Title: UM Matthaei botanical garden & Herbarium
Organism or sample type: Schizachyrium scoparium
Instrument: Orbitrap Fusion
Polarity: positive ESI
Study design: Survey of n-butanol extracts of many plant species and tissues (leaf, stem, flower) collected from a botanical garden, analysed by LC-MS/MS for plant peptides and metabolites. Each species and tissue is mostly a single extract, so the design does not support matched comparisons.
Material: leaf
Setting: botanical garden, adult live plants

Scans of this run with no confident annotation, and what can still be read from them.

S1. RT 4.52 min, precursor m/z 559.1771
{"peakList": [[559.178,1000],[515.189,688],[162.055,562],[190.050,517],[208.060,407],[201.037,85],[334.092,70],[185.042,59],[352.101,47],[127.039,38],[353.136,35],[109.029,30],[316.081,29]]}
Ion formula C26H32NaO12+; adduct and structure open. A better scan would help confirm this.

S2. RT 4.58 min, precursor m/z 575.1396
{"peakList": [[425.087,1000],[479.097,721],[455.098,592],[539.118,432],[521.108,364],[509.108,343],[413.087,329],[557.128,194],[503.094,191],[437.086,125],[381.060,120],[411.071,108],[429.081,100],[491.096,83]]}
C27H27O14+; most likely C27H26O14 as [M+H]+. No structure assigned. Estimated probability 0.74.
Annotated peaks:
557.128 = C27H25O13+ (H2O lost)
539.118 = C27H23O12+ (2 H2O lost)
521.108 = C27H21O11+ (3 H2O lost)
509.108 = C26H21O11+ (CH6O3 lost)
491.096 = C26H19O10+ (CH8O4 lost)
479.097 = C25H19O10+ (C2H8O4 lost)
455.098 = C23H19O10+ (C4H8O4 lost)
437.086 = C23H17O9+ (C4H10O5 lost)
429.081 = C21H17O10+ (C6H10O4 lost)
425.087 = C22H17O9+ (C5H10O5 lost)
413.087 = C21H17O9+ (C6H10O5 lost)
411.071 = C21H15O9+ (C6H12O5 lost)
381.060 = C20H13O8+ (C7H14O6 lost)

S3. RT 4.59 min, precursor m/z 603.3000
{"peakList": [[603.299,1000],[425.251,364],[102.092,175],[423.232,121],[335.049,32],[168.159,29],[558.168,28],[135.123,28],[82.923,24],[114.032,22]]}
C27H48NaO13+; most likely C27H48O13 as [M+Na]+. No structure assigned. A better scan would help confirm this. Estimated probability 0.90.
Annotated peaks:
603.299 = C27H48NaO13+ precursor
425.251 = C21H38NaO7+ (C6H10O6 lost)
Ranked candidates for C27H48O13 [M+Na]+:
C=CC(C)(CCC=C(C)CCC(OC1OC(CO)C(O)C(O)C1O)C(C)(C)O)OC1OC(CO)C(O)C(O)C1O (in silico) (0.11)
C=CC(C)(CCC=C(C)CCC(O)C(C)(C)OC1OC(CO)C(O)C(O)C1O)OC1OC(CO)C(O)C(O)C1O (in silico) (0.04)
none of these (0.85)

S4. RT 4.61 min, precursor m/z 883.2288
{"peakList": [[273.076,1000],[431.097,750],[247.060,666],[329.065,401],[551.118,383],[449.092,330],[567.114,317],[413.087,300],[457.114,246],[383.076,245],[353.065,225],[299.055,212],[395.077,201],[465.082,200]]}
Tentative composition C42H43O21+. Estimated probability 0.78.
Annotated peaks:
567.114 = C28H23O13+
551.118 = C28H23O12+
465.082 = C24H17O10+
457.114 = C23H21O10+
449.092 = C17H21O14+
431.097 = C21H19O10+
413.087 = C21H17O9+
395.077 = C21H15O8+
383.076 = C20H15O8+
353.065 = C19H13O7+
329.065 = C17H13O7+
299.055 = C16H11O6+
273.076 = C15H13O5+
247.060 = C13H11O5+

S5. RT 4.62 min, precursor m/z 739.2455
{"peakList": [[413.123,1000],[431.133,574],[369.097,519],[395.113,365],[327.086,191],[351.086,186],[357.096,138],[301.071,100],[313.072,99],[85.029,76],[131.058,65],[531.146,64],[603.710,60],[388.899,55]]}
Tentative composition C34H43O18+. Estimated probability 0.80.
Annotated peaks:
431.133 = C22H23O9+
413.123 = C22H21O8+
395.113 = C22H19O7+
369.097 = C20H17O7+
357.096 = C19H17O7+
351.086 = C20H15O6+
327.086 = C18H15O6+
313.072 = C17H13O6+
301.071 = C16H13O6+
85.029 = C4H5O2+

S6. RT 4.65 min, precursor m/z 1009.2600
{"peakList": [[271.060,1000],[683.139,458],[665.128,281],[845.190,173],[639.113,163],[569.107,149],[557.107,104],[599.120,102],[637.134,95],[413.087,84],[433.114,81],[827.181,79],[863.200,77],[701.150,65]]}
C48H49O24+; most likely C48H48O24 as [M+H]+. No structure assigned. Class: Flavonoids. Estimated probability 0.86.
Annotated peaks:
863.200 = C42H39O20+ (C6H10O4 lost)
845.190 = C42H37O19+ (C6H12O5 lost)
827.181 = C42H35O18+ (C6H14O6 lost)
701.150 = C36H29O15+
683.139 = C36H27O14+
665.128 = C36H25O13+
639.113 = C34H23O13+
637.134 = C35H25O12+
599.120 = C32H23O12+
557.107 = C30H21O11+
433.114 = C21H21O10+
413.087 = C21H17O9+
271.060 = C15H11O5+

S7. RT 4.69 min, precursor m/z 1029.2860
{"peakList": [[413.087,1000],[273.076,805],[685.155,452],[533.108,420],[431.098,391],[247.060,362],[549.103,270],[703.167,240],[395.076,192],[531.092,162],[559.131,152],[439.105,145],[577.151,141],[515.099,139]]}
Tentative composition C48H53O25+. Estimated probability 0.59.
Annotated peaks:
703.167 = C36H31O15+
685.155 = C36H29O14+
577.151 = C34H25O9+
515.099 = C28H19O10+
439.105 = C23H19O9+
431.098 = C21H19O10+
413.087 = C21H17O9+
395.076 = C21H15O8+
273.076 = C15H13O5+
247.060 = C13H11O5+

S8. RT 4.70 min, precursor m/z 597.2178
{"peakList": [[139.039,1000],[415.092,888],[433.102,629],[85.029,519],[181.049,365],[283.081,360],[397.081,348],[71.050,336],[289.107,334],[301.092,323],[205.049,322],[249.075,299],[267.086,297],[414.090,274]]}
[M+H]+ of C28H36O14; a weak lead is COc1ccc(C2CCc3c(O)cc(OC4OC(COC5OC(C)C(O)C(O)C5O)C(O)C(O)C4O)cc3O2)cc1O or something close to it. Class: Flavonoids. Estimated probability 0.50.
Annotated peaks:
301.092 = C13H17O8+
289.107 = C16H17O5+
283.081 = C13H15O7+
267.086 = C13H15O6+
249.075 = C13H13O5+
205.049 = C11H9O4+
181.049 = C9H9O4+
139.039 = C7H7O3+
85.029 = C4H5O2+
71.050 = C4H7O+
Ranked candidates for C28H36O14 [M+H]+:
COc1ccc(C2CCc3c(O)cc(OC4OC(COC5OC(C)C(O)C(O)C5O)C(O)C(O)C4O)cc3O2)cc1O (0.18)
none of these (0.82)

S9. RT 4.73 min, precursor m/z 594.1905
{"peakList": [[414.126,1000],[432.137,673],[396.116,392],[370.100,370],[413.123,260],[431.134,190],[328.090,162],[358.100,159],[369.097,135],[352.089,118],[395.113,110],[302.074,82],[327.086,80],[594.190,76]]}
Tentative composition C28H33O14+. What was isolated is the M+1 isotope of that ion.

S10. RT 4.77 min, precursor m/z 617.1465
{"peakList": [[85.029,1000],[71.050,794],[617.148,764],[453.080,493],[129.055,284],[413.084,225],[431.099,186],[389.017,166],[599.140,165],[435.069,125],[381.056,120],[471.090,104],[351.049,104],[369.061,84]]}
[M+Na]+ of C27H30O15; a weak lead is 2''-O-rhamnosylisoorietin, CC1OC(OC2C(c3c(O)cc4oc(-c5ccc(O)c(O)c5)cc(=O)c4c3O)OC(CO)C(O)C2O)C(O)C(O)C1O or something close to it. Estimated probability 0.55.
Annotated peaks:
617.148 = C27H30NaO15+ precursor
599.140 = C27H28NaO14+ (H2O lost)
471.090 = C21H20NaO11+ (C6H10O4 lost)
453.080 = C21H18NaO10+ (C6H12O5 lost)
435.069 = C21H16NaO9+ (C6H14O6 lost)
431.099 = C21H19O10+ (C6H11NaO5 lost)
413.084 = C19H18NaO9+
369.061 = C19H13O8+
129.055 = C6H9O3+
85.029 = C4H5O2+
71.050 = C4H7O+
Ranked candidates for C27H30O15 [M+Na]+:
CC1OC(OC2C(c3c(O)cc(O)c4c(=O)c(O)c(-c5ccc(O)cc5)oc34)OC(CO)C(O)C2O)C(O)C(O)C1O (0.07)
2''-O-rhamnosylisoorietin, CC1OC(OC2C(c3c(O)cc4oc(-c5ccc(O)c(O)c5)cc(=O)c4c3O)OC(CO)C(O)C2O)C(O)C(O)C1O (0.05)
Orientin 2''-O-rhamnoside, CC1OC(OC2C(c3c(O)cc(O)c4c(=O)cc(-c5ccc(O)c(O)c5)oc34)OC(CO)C(O)C2O)C(O)C(O)C1O (0.05)
none of these (0.83)

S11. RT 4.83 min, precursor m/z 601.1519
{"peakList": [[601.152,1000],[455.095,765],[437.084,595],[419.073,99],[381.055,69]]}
Likely isovitexin 2''-O-rhamnoside, CC1OC(OC2C(c3c(O)cc4oc(-c5ccc(O)cc5)cc(=O)c4c3O)OC(CO)C(O)C2O)C(O)C(O)C1O or a close isomer (C27H30O14, [M+Na]+). Estimated probability 0.82.
Annotated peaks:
601.152 = C27H30NaO14+ precursor
455.095 = C21H20NaO10+ (C6H10O4 lost)
437.084 = C21H18NaO9+ (C6H12O5 lost)
419.073 = C21H16NaO8+ (C6H14O6 lost)
Ranked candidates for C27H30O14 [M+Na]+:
Isovitexin 7-O-rhamnoside, CC1OC(Oc2cc3oc(-c4ccc(O)cc4)cc(=O)c3c(O)c2C2OC(CO)C(O)C(O)C2O)C(O)C(O)C1O (0.06)
isovitexin 2''-O-rhamnoside, CC1OC(OC2C(c3c(O)cc4oc(-c5ccc(O)cc5)cc(=O)c4c3O)OC(CO)C(O)C2O)C(O)C(O)C1O (0.04)
none of these (0.90)

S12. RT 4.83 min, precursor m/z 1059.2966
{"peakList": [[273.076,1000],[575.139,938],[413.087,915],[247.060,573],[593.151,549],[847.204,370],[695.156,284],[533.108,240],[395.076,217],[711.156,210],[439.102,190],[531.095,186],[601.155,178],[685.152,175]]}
[M+H]+ of C49H54O26; a weak lead is O=C(C=Cc1ccc(O)cc1)C1=C(O)C2=C(OC(C(O)C(O)C(O)CO)C2C2=C(O)C(=C(O)C=Cc3ccc(O)cc3)C(=O)C(O)(C3OC(CO)C(O)C(O)C3O)C2=O)C(O)(C2OC(CO)C(O)C(CO)C2O)C1=O or something close to it. Estimated probability 0.51.
Annotated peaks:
847.204 = C42H39O19+
711.156 = C34H31O17+
685.152 = C36H29O14+
601.155 = C29H29O14+
593.151 = C27H29O15+
439.102 = C23H19O9+
413.087 = C21H17O9+
395.076 = C21H15O8+
273.076 = C15H13O5+
247.060 = C13H11O5+
Ranked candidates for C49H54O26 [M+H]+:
O=C(C=Cc1ccc(O)cc1)C1=C(O)C2=C(OC(C(O)C(O)C(O)CO)C2C2=C(O)C(=C(O)C=Cc3ccc(O)cc3)C(=O)C(O)(C3OC(CO)C(O)C(O)C3O)C2=O)C(O)(C2OC(CO)C(O)C(CO)C2O)C1=O (0.36)
none of these (0.64)

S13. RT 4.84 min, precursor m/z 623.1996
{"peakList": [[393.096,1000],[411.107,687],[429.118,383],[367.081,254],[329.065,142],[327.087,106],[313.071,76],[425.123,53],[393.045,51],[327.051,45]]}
C29H35O15+; most likely C29H34O15 as [M+H]+. No structure assigned. Class: Flavonoids. Estimated probability 0.97.
Annotated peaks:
429.118 = C22H21O9+ (C7H14O6 lost)
425.123 = C23H21O8+ (C6H14O7 lost)
411.107 = C22H19O8+
393.045 = C17H13O11+
367.081 = C20H15O7+
329.065 = C17H13O7+
327.087 = C18H15O6+
327.051 = C17H11O7+
313.071 = C17H13O6+

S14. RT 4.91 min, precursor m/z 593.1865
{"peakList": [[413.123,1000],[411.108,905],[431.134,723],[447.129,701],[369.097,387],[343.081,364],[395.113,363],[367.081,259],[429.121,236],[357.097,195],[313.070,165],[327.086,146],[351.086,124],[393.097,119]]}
C28H33O14+; most likely C28H32O14 as [M+H]+. No structure assigned. Estimated probability 0.92.
Annotated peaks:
447.129 = C22H23O10+ (C6H10O4 lost)
431.134 = C22H23O9+ (C6H10O5 lost)
413.123 = C22H21O8+ (C6H12O6 lost)
411.108 = C22H19O8+ (C6H14O6 lost)
395.113 = C22H19O7+ (C6H14O7 lost)
369.097 = C20H17O7+
367.081 = C20H15O7+
357.097 = C19H17O7+
351.086 = C20H15O6+
343.081 = C18H15O7+
327.086 = C18H15O6+
313.070 = C17H13O6+
Ranked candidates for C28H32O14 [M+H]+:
COc1cc(-c2cc(=O)c3c(O)c(C4CC(O)C(O)C(C)O4)c(OC4OC(CO)C(O)C(O)C4O)cc3o2)ccc1O (0.18)
Torosaflavone B 3'-O-glucopyranoside, COc1ccc(-c2cc(=O)c3c(O)c(C4CC(O)C(O)C(C)O4)c(O)cc3o2)cc1OC1OC(CO)C(O)C(O)C1O (0.05)
none of these (0.77)

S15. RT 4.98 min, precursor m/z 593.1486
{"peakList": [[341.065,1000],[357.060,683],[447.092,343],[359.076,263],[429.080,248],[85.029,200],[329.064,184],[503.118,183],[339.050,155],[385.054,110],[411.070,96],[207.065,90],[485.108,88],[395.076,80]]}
C27H29O15+; most likely C27H28O15 as [M+H]+. No structure assigned. Class: Flavonoids. Estimated probability 0.75.
Annotated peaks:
503.118 = C24H23O12+ (C3H6O3 lost)
485.108 = C24H21O11+ (C3H8O4 lost)
447.092 = C21H19O11+ (C6H10O4 lost)
429.080 = C21H17O10+ (C6H12O5 lost)
411.070 = C21H15O9+ (C6H14O6 lost)
395.076 = C21H15O8+ (C6H14O7 lost)
385.054 = C19H13O9+
359.076 = C18H15O8+
357.060 = C18H13O8+
341.065 = C18H13O7+
339.050 = C18H11O7+
329.064 = C17H13O7+
207.065 = C11H11O4+
85.029 = C4H5O2+
